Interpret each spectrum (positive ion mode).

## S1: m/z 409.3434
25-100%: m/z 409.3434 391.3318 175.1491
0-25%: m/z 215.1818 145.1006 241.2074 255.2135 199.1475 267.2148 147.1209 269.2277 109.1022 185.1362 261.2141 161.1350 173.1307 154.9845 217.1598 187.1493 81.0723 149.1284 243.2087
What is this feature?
Ion formula probably C24H45N2O3+. Retention 6.9 min.

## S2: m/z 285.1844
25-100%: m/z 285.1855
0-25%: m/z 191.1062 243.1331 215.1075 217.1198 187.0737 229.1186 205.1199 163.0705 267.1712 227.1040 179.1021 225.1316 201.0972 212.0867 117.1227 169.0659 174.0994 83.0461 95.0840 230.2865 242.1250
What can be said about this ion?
Ion formula probably C19H25O2+. Retention 6.7 min.

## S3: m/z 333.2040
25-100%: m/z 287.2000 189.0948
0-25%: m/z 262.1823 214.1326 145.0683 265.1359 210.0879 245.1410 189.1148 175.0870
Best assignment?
Ion formula probably C20H29O4+. This scan alone may not settle the call. Much of the strong signal is not assigned to this ion. Retention 7.8 min.

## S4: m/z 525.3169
25-100%: m/z 525.3160 [precursor] 355.1854 [C20H28NaO4+] 193.1216 [C12H17O2+]
0-25%: m/z 211.1244 356.1978 [C22H28O4+•] 309.1828 355.1368 308.1702 309.1517 484.3803 522.4021
What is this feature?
Ion formula probably C30H46NaO6+. This scan alone may not settle the call. Estimated probability 0.71. Retention 7.0 min.

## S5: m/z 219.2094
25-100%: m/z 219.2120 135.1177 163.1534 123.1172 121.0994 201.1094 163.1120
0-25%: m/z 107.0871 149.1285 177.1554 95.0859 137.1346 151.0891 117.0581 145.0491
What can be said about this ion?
Fragments with one fitting formula: 123.1172 C9H15+, 95.0859 C7H11+. No confident formula. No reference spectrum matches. Retention 7.8 min.

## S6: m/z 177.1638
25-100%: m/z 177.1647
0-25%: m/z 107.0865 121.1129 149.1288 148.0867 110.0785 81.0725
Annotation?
Ion formula probably C13H21+. Retention 7.2 min.

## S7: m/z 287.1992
25-100%: m/z 191.1061 [C12H15O2+] 287.1996 [precursor] 205.1213 [C13H17O2+] 217.1231
0-25%: m/z 175.0760 149.0597 [C9H9O2+] 231.1366 [C15H19O2+] 203.1034 245.1490 177.0903 [C11H13O2+] 269.1943 210.8695 270.1672 167.9588 91.0510 160.0895 173.0962 [C12H13O+] 189.0956 138.9166 202.1030 217.1541 226.1331
Which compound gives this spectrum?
The ion is C19H27O2+. This scan alone may not settle the call. Estimated probability 0.97. Retention 7.6 min.

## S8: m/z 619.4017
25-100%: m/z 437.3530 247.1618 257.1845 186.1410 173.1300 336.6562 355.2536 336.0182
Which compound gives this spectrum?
Ion formula probably C39H55O6+. This scan alone may not settle the call. Retention 6.8 min.

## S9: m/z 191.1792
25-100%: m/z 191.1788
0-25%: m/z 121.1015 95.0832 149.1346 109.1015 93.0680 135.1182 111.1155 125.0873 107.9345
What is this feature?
The ion is C14H23+. This scan alone may not settle the call. Retention 6.7 min.

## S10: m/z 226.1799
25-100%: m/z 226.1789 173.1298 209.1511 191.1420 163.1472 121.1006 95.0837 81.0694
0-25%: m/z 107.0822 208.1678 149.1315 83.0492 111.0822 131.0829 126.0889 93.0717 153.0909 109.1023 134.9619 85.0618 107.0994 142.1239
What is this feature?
The ion is C13H24NO2+. This scan alone may not settle the call. Retention 7.5 min.

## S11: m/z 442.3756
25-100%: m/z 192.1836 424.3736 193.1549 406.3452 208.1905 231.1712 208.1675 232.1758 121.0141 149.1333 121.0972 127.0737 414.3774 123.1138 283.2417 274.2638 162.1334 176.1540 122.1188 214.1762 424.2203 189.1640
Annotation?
Ion formula probably C30H49O2+. What was isolated is the M+1 isotope of that ion. Retention 6.8 min.

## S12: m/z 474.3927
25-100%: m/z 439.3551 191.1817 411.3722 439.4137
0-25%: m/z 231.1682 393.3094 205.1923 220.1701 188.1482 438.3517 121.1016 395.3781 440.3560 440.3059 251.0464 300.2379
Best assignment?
Ion formula probably C30H52NO3+. Retention 7.2 min.

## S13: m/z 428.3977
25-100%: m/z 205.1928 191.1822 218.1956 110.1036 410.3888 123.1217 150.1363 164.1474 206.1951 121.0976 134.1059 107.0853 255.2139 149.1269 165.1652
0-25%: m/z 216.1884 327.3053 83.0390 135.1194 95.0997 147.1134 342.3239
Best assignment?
Ion formula probably C30H51O+. What was isolated is the M+1 isotope of that ion. Retention 7.9 min.

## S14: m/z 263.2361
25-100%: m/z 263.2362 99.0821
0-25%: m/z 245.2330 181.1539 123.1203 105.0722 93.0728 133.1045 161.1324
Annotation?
Ion formula probably C18H31O+. This scan alone may not settle the call. Retention 7.6 min.

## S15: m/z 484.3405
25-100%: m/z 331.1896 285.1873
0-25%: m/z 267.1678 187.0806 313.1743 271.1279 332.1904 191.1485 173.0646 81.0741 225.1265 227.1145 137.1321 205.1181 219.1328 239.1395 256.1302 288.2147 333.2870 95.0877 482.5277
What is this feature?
Ion formula probably C30H46NO4+. Another ion of the same compound would help confirm this. Retention 8.1 min.

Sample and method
Organism: Rosmarinus officinalis
Instrument: Maxis II qTOF
Setting: plant zone 9
Method: Maxis II qTOF
Material: leaf
Dataset: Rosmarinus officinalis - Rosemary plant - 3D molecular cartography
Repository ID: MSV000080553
